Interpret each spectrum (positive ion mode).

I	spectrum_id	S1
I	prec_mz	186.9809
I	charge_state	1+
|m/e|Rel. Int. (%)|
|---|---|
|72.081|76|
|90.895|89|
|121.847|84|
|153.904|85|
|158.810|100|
Likely inorganic or metal-containing ion. Confidence 0.65. It comes off at 23.9 min. CE 53.

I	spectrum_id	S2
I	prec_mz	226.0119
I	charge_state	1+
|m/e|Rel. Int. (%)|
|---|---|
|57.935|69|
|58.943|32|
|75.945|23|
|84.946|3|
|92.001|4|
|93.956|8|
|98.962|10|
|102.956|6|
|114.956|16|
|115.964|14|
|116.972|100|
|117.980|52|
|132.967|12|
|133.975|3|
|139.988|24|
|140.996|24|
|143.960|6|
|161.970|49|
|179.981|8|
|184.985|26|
Likely inorganic or metal-containing ion. Confidence 0.80. It comes off at 23.9 min. CE 53.

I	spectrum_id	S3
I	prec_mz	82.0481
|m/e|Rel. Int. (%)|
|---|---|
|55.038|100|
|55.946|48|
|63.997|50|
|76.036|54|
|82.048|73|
The ion is C4H5N2+. The selected precursor is its M+1 isotope peak. It comes off at 24.0 min. CE 53.

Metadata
Acquired on: Thermo Q Exactive Orbitrap
Run type: pooled QC
Sample metadata: treatment group: Quality Control; sample source: Quality Control; chromatography: HILIC; Merck SeQuant ZIC-HILIC (150 x 2.1 mm, 5 µm); material: Duodenum
Title: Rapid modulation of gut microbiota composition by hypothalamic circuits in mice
